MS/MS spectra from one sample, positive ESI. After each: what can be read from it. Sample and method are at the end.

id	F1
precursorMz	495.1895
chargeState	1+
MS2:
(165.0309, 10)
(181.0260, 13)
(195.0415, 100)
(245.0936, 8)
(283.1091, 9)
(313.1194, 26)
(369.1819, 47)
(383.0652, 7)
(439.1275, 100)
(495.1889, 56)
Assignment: Tentative formulas, best first: C21H37O9P2+ 0.70. Top candidate: [M+H]+ of C21H36O9P2. If C21H37O9P2+: peaks explained: 439.1275 C17H29O9P2+, 383.0652 C13H21O9P2+, 369.1819 C19H30O5P+, 313.1194 C15H22O5P+, 283.1091 C14H20O4P+, 245.0936 C11H18O4P+, 195.0415 C6H12O5P+, 181.0260 C5H10O5P+, 165.0309 C5H10O4P+. Neutral losses: C4H8 to 439.1275. Retention time: 4.7 min.

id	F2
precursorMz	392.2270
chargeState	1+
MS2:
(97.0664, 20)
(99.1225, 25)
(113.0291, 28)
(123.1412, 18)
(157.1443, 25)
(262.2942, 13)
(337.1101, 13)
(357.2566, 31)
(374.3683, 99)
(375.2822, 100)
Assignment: Ion formula probably C18H34NO8+. This scan alone may not settle the call. Some main peaks are unassigned, so the spectrum may be mixed. Retention time: 3.9 min.

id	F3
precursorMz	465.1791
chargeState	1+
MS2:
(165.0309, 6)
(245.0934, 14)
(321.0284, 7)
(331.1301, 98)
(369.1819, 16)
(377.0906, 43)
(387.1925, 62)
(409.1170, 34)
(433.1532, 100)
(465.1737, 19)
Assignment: Tentative formulas, best first: C20H35O8P2+ 0.73. Top candidate: [M+H]+ of C20H34O8P2. If C20H35O8P2+: assigned ions: 433.1532 C19H31O7P2+, 409.1170 C16H27O8P2+, 377.0906 C15H23O7P2+, 369.1819 C19H30O5P+, 321.0284 C11H15O7P2+, 245.0934 C11H18O4P+, 165.0309 C5H10O4P+. Neutral losses: CH4O to 433.1532, C4H8 to 409.1170. Retention time: 4.7 min.

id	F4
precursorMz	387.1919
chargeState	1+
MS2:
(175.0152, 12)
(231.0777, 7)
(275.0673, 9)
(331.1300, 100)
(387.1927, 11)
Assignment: Ion formula probably C21H32KO4+. Another ion of the same compound would help confirm this. Retention time: 4.3 min.
Peak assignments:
- 175.0152 C8H8KO2+
- 231.0777 C12H16KO2+ loss of C9H16O2
- 275.0673 C13H16KO4+ loss of C8H16
- 331.1300 C17H24KO4+ loss of C4H8
- 387.1927 C21H32KO4+ (precursor)

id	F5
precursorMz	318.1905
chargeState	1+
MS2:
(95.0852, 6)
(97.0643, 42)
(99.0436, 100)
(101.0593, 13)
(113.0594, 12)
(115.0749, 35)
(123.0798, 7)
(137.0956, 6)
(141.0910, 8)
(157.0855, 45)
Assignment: C15H28NO6+; most likely C15H24O6 as [M+NH4]+. No structure assigned. Retention time: 4.4 min.
Chance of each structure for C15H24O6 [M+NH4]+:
- CC=COC1C(C2COC(C)(C)O2)OC2OC(C)(C)OC21 0.11
- none of these 0.89
Peak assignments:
- 95.0852 C7H11+
- 97.0643 C6H9O+
- 99.0436 C5H7O2+
- 101.0593 C5H9O2+
- 113.0594 C6H9O2+
- 115.0749 C6H11O2+
- 123.0798 C8H11O+ loss of C7H17NO5
- 137.0956 C9H13O+ loss of C6H15NO5
- 141.0910 C8H13O2+ loss of C7H15NO4
- 157.0855 C8H13O3+ loss of C7H15NO3

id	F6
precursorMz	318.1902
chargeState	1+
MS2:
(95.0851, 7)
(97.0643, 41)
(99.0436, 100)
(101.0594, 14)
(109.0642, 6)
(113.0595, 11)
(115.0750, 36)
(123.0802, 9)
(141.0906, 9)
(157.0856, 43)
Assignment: C15H28NO6+; most likely C15H24O6 as [M+NH4]+. No structure assigned. Retention time: 4.0 min.
Chance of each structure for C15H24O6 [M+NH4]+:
- CC=COC1C(C2COC(C)(C)O2)OC2OC(C)(C)OC21 0.11
- none of these 0.89
Peak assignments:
- 95.0851 C7H11+
- 97.0643 C6H9O+
- 99.0436 C5H7O2+
- 101.0594 C5H9O2+
- 109.0642 C7H9O+
- 113.0595 C6H9O2+
- 115.0750 C6H11O2+
- 123.0802 C8H11O+ loss of C7H17NO5
- 141.0906 C8H13O2+ loss of C7H15NO4
- 157.0856 C8H13O3+ loss of C7H15NO3

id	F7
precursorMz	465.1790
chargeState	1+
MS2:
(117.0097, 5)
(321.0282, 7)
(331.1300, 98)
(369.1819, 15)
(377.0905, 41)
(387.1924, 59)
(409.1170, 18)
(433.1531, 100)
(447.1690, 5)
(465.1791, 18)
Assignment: Tentative formulas, best first: C20H35O8P2+ 0.76. Top candidate: [M+H]+ of C20H34O8P2. If C20H35O8P2+: peaks explained: 447.1690 C20H33O7P2+, 433.1531 C19H31O7P2+, 409.1170 C16H27O8P2+, 377.0905 C15H23O7P2+, 369.1819 C19H30O5P+, 321.0282 C11H15O7P2+. Neutral losses: CH4O to 433.1531, C4H8 to 409.1170. Retention time: 4.5 min.

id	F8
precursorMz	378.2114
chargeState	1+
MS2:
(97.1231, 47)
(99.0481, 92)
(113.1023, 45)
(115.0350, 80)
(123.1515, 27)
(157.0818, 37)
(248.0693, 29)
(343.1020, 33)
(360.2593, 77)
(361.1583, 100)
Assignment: Ion formula probably C17H32NO8+. This scan alone may not settle the call. Some main peaks are unassigned, so the spectrum may be mixed. Retention time: 4.6 min.

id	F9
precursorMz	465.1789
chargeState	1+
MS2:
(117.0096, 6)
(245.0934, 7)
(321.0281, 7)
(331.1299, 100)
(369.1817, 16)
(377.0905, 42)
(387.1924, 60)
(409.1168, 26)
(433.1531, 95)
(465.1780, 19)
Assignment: Tentative formulas, best first: C20H35O8P2+ 0.80. Top candidate: [M+H]+ of C20H34O8P2. If C20H35O8P2+: main product ions: 433.1531 C19H31O7P2+, 409.1168 C16H27O8P2+, 377.0905 C15H23O7P2+, 369.1817 C19H30O5P+, 321.0281 C11H15O7P2+, 245.0934 C11H18O4P+. Neutral losses: CH4O to 433.1531, C4H8 to 409.1168. Retention time: 4.3 min.

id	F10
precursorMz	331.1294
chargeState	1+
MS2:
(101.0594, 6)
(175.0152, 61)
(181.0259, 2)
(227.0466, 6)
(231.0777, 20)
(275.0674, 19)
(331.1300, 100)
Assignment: Ion formula probably C15H24O6P+. Retention time: 4.8 min.
Chance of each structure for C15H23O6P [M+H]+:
- CCCCOP(=O)(OCC1(CO)COC1)Oc1ccccc1 (in silico) 0.15
- none of these 0.85
Peak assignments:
- 101.0594 C5H9O2+
- 175.0152 C6H8O4P+ loss of C9H16O2
- 227.0466 C10H12O4P+ loss of C5H12O2
- 231.0777 C10H16O4P+ loss of C5H8O2
- 275.0674 C11H16O6P+ loss of C4H8
- 331.1300 C15H24O6P+ (precursor)

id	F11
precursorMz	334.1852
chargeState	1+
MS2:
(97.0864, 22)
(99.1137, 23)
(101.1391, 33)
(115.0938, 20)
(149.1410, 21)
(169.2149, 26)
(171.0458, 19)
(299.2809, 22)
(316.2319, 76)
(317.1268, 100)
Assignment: Composition C15H28NO7+; not identified further. This scan alone may not settle the call. Some main peaks are unassigned, so the spectrum may be mixed. Retention time: 4.4 min.

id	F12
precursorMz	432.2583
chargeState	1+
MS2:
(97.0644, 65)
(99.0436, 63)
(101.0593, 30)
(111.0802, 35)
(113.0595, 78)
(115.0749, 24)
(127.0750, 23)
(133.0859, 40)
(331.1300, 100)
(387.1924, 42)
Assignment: By mass alone: 133.0859 C6H13O3+, 127.0750 C7H11O2+, 115.0749 C6H11O2+, 113.0595 C6H9O2+, 111.0802 C7H11O+, 101.0593 C5H9O2+, 99.0436 C5H7O2+, 97.0644 C6H9O+. Retention time: 4.4 min.

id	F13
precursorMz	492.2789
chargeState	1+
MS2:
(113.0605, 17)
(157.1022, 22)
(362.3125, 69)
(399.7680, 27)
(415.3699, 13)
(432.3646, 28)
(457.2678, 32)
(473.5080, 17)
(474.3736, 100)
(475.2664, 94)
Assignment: Composition C23H42NO10+; not identified further. This scan alone may not settle the call. Retention time: 4.3 min.

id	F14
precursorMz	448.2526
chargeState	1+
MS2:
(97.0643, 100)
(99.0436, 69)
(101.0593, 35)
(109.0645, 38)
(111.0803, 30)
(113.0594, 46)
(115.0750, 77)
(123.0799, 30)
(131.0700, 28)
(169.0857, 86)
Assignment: Ion formula probably C21H38NO9+. Retention time: 3.9 min.
Peak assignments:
- 97.0643 C6H9O+
- 99.0436 C5H7O2+
- 101.0593 C5H9O2+
- 109.0645 C7H9O+
- 111.0803 C7H11O+
- 113.0594 C6H9O2+
- 115.0750 C6H11O2+
- 123.0799 C8H11O+
- 131.0700 C6H11O3+
- 169.0857 C9H13O3+

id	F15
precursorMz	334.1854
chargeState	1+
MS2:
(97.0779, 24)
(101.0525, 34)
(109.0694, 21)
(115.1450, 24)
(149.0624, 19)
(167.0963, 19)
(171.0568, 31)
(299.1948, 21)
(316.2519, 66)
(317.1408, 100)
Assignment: Composition C15H28NO7+; not identified further. This scan alone may not settle the call. Some main peaks are unassigned, so the spectrum may be mixed. Retention time: 4.6 min.

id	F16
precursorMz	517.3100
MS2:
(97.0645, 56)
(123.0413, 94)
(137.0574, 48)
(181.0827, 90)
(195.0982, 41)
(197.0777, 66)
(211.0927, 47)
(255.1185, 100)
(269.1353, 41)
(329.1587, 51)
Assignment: By mass alone: 97.0645 C6H9O+. Retention time: 4.0 min.

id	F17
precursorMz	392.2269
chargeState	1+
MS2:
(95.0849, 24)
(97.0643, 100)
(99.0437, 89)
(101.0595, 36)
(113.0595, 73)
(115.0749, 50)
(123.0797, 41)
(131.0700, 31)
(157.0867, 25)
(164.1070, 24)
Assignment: Ion formula probably C18H34NO8+. Retention time: 4.2 min.
Peak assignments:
- 95.0849 C7H11+
- 97.0643 C6H9O+
- 99.0437 C5H7O2+
- 101.0595 C5H9O2+
- 113.0595 C6H9O2+
- 115.0749 C6H11O2+
- 123.0797 C8H11O+
- 131.0700 C6H11O3+
- 164.1070 C10H14NO+

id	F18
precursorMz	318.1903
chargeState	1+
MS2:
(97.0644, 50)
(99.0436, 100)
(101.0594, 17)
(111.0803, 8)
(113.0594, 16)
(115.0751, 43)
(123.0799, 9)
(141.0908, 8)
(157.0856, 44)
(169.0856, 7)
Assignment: C15H28NO6+; most likely C15H24O6 as [M+NH4]+. No structure assigned. Retention time: 4.8 min.
Chance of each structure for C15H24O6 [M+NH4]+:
- CC=COC1C(C2COC(C)(C)O2)OC2OC(C)(C)OC21 0.11
- none of these 0.89
Peak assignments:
- 97.0644 C6H9O+
- 99.0436 C5H7O2+
- 101.0594 C5H9O2+
- 111.0803 C7H11O+
- 113.0594 C6H9O2+
- 115.0751 C6H11O2+
- 123.0799 C8H11O+ loss of C7H17NO5
- 141.0908 C8H13O2+ loss of C7H15NO4
- 157.0856 C8H13O3+ loss of C7H15NO3
- 169.0856 C9H13O3+ loss of C6H15NO3

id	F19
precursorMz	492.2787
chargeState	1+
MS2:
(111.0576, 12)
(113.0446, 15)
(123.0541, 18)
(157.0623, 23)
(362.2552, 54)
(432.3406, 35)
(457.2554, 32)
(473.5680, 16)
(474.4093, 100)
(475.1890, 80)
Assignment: Composition C23H42NO10+; not identified further. This scan alone may not settle the call. Retention time: 3.9 min.

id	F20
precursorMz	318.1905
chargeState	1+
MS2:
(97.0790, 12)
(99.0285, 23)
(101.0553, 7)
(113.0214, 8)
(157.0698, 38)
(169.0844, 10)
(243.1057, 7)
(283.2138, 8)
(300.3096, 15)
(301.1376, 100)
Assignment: Composition C15H28NO6+; not identified further. This scan alone may not settle the call. Some main peaks are unassigned, so the spectrum may be mixed. Retention time: 4.4 min.

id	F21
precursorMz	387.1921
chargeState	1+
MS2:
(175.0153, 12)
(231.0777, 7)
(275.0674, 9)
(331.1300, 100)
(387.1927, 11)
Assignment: Tentative formulas, best first: C19H32O6P+ 0.45. Neutral losses: C4H8 to 331.1300. Retention time: 4.2 min.

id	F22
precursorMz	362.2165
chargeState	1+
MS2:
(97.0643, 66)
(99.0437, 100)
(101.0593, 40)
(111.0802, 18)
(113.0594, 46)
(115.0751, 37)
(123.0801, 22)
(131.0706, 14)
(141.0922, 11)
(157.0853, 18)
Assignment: C17H32NO7+; most likely C17H28O7 as [M+NH4]+. No structure assigned. Retention time: 4.3 min.
Peak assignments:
- 97.0643 C6H9O+
- 99.0437 C5H7O2+
- 101.0593 C5H9O2+
- 111.0802 C7H11O+
- 113.0594 C6H9O2+
- 115.0751 C6H11O2+
- 123.0801 C8H11O+
- 131.0706 C6H11O3+
- 157.0853 C8H13O3+

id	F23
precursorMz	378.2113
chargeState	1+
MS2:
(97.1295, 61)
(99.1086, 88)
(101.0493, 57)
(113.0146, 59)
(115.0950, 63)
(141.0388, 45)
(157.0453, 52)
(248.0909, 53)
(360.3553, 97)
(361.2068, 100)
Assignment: Ion formula probably C17H32NO8+. This scan alone may not settle the call. Retention time: 4.3 min.

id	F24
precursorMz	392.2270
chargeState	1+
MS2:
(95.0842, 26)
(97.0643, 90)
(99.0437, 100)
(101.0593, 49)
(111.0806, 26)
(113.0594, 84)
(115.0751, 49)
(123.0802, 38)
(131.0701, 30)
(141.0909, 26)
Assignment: Ion formula probably C18H34NO8+. Retention time: 3.9 min.
Peak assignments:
- 97.0643 C6H9O+
- 99.0437 C5H7O2+
- 101.0593 C5H9O2+
- 111.0806 C7H11O+
- 113.0594 C6H9O2+
- 115.0751 C6H11O2+
- 123.0802 C8H11O+
- 131.0701 C6H11O3+
- 141.0909 C8H13O2+

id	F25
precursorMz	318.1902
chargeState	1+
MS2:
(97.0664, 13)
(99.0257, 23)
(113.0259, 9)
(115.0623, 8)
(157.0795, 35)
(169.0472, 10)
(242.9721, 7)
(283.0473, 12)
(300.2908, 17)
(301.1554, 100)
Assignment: Composition C15H28NO6+; not identified further. This scan alone may not settle the call. Some main peaks are unassigned, so the spectrum may be mixed. Retention time: 4.0 min.

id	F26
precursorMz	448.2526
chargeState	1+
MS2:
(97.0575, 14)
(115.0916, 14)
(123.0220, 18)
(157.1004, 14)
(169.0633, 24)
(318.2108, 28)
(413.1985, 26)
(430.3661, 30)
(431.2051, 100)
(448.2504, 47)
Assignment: By mass alone: 157.1004 C12H13+. Retention time: 3.9 min.

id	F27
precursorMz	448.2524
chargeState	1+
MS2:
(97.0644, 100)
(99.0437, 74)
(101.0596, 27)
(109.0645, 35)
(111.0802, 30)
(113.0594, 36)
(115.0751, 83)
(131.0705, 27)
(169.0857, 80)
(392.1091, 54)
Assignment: Ion formula probably C21H38NO9+. Retention time: 4.2 min.
Peak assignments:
- 97.0644 C6H9O+
- 99.0437 C5H7O2+
- 101.0596 C5H9O2+
- 109.0645 C7H9O+
- 111.0802 C7H11O+
- 113.0594 C6H9O2+
- 115.0751 C6H11O2+
- 131.0705 C6H11O3+
- 169.0857 C9H13O3+

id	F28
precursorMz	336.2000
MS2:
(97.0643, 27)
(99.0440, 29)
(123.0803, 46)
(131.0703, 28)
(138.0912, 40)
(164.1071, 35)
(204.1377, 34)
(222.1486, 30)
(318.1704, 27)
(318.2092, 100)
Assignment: Ion formula probably C15H30NO7+. Another ion of the same compound would help confirm this. Retention time: 4.0 min.
Peak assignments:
- 97.0643 C6H9O+
- 99.0440 C5H7O2+
- 123.0803 C8H11O+
- 131.0703 C6H11O3+
- 138.0912 C8H12NO+ loss of C7H18O6
- 164.1071 C10H14NO+ loss of C5H16O6
- 204.1377 C13H18NO+ loss of C2H12O6
- 222.1486 C13H20NO2+ loss of C2H10O5

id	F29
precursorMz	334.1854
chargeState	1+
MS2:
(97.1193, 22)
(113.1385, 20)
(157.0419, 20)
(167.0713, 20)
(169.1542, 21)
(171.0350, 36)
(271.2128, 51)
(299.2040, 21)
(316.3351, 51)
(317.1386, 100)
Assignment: Composition C15H28NO7+; not identified further. This scan alone may not settle the call. Some main peaks are unassigned, so the spectrum may be mixed. Retention time: 4.0 min.

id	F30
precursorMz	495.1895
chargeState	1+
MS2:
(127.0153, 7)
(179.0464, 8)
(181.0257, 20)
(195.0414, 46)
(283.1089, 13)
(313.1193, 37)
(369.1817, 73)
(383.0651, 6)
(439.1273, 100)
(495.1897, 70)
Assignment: Tentative formulas, best first: C21H37O9P2+ 0.83. Top candidate: [M+H]+ of C21H36O9P2. If C21H37O9P2+: main product ions: 439.1273 C17H29O9P2+, 383.0651 C13H21O9P2+, 369.1817 C19H30O5P+, 313.1193 C15H22O5P+, 283.1089 C14H20O4P+, 195.0414 C6H12O5P+, 181.0257 C5H10O5P+, 179.0464 C6H12O4P+, 127.0153 C2H8O4P+. Neutral losses: C4H8 to 439.1273. Retention time: 4.5 min.

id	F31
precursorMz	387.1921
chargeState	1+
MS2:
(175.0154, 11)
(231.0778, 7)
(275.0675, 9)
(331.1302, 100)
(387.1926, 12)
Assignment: Ion formula probably C22H23N6O+. May be an in-source fragment. Retention time: 4.6 min.
Peak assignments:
- 331.1302 C18H15N6O+ loss of C4H8
- 387.1926 C22H23N6O+ (precursor)

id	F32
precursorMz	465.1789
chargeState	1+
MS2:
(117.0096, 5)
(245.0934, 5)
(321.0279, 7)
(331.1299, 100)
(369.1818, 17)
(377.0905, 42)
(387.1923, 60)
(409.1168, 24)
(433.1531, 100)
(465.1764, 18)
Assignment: Tentative formulas, best first: C20H35O8P2+ 0.80. Top candidate: [M+H]+ of C20H34O8P2. If C20H35O8P2+: fragment formulas: 433.1531 C19H31O7P2+, 409.1168 C16H27O8P2+, 377.0905 C15H23O7P2+, 369.1818 C19H30O5P+, 321.0279 C11H15O7P2+, 245.0934 C11H18O4P+. Neutral losses: CH4O to 433.1531, C4H8 to 409.1168. Retention time: 4.1 min.

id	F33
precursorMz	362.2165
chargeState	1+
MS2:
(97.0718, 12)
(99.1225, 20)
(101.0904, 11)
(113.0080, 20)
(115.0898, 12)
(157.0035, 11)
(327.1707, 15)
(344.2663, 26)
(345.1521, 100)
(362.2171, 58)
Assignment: Composition C17H32NO7+; not identified further. This scan alone may not settle the call. Some main peaks are unassigned, so the spectrum may be mixed. Retention time: 4.0 min.

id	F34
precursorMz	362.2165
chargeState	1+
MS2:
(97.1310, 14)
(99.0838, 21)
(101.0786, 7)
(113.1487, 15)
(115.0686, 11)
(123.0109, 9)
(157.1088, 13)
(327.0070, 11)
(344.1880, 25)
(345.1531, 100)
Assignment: Composition C17H32NO7+; not identified further. This scan alone may not settle the call. Some main peaks are unassigned, so the spectrum may be mixed. Retention time: 4.7 min.

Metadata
Acquired on: LTQ Velos ETD
Run type: pooled QC
Method: LC-MS/MS lipidomics positive mode
Data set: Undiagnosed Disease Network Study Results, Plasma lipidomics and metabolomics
